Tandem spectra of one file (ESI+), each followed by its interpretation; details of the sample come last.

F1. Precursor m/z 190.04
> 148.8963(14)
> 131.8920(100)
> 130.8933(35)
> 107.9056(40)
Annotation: Reads as inorganic or metal-containing ion. This scan alone may not settle the call. RT 10.4 min.

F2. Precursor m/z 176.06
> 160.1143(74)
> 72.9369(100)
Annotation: Reads as inorganic or metal-containing ion. This scan alone may not settle the call. RT 10.4 min.

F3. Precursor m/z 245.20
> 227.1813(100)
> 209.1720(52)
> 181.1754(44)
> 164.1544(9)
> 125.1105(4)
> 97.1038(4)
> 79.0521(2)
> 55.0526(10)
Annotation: Reads as inorganic or metal-containing ion. This scan alone may not settle the call. RT 10.4 min.

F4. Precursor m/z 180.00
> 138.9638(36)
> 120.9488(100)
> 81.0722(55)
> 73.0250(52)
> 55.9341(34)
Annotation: Reads as inorganic or metal-containing ion. This scan alone may not settle the call. RT 10.3 min.

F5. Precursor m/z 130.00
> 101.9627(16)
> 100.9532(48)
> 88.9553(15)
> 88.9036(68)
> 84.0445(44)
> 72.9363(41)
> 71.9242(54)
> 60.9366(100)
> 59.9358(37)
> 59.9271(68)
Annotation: Reads as inorganic or metal-containing ion. RT 10.3 min.

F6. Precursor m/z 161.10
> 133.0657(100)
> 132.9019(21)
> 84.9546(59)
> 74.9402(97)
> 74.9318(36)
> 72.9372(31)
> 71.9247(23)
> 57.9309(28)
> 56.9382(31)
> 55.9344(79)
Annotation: Reads as inorganic or metal-containing ion. This scan alone may not settle the call. RT 10.4 min.

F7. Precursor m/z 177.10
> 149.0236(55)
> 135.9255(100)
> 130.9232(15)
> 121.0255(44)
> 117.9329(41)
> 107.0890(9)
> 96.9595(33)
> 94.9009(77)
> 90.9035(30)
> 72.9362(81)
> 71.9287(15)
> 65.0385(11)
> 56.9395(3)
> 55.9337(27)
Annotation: Reads as inorganic or metal-containing ion. This scan alone may not settle the call. RT 10.4 min.

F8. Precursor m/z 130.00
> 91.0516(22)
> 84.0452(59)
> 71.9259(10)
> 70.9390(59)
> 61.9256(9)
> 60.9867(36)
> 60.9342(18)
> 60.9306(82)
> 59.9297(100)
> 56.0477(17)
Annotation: Reads as inorganic or metal-containing ion. This scan alone may not settle the call. RT 10.4 min.

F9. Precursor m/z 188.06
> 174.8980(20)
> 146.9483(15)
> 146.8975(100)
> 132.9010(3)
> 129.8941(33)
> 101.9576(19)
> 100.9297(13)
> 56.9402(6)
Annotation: Reads as inorganic or metal-containing ion. RT 10.4 min.

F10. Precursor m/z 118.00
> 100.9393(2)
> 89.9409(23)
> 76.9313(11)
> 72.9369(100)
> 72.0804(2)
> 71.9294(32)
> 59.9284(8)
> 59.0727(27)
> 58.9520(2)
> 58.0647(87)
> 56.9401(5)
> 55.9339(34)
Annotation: Reads as inorganic or metal-containing ion. RT 10.4 min.

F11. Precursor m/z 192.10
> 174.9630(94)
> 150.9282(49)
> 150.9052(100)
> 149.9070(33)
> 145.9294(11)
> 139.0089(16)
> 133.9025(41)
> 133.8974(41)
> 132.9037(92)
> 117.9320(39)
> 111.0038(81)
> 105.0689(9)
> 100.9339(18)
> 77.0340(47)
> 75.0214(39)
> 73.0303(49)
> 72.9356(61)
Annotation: Reads as inorganic or metal-containing ion. This scan alone may not settle the call. RT 10.4 min.

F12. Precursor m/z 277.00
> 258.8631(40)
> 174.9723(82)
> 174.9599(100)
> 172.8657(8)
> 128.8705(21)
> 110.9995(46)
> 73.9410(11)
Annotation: Reads as inorganic or metal-containing ion. RT 10.3 min.

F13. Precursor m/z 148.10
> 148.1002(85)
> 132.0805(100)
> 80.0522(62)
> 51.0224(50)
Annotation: Reads as inorganic or metal-containing ion. This scan alone may not settle the call. RT 10.4 min.

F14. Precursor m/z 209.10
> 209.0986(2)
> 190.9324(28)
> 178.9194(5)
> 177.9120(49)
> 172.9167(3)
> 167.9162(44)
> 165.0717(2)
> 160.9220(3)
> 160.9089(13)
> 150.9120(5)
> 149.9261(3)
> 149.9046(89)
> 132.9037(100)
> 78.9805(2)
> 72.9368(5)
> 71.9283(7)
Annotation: Reads as inorganic or metal-containing ion. RT 10.4 min.

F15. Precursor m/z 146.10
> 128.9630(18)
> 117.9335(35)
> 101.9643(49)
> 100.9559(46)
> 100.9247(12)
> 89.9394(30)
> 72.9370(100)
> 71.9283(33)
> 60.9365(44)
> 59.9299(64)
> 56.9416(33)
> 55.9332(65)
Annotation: Reads as inorganic or metal-containing ion. RT 10.4 min.

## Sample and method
MS platform: ABI Sciex 5600 TripleTOF
Preparation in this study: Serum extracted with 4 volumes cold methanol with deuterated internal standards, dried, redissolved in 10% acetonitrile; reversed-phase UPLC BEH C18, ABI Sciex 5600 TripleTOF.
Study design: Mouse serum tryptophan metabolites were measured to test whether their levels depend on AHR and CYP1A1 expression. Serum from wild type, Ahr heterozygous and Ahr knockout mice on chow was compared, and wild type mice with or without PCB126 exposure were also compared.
Run type: standard
Sample: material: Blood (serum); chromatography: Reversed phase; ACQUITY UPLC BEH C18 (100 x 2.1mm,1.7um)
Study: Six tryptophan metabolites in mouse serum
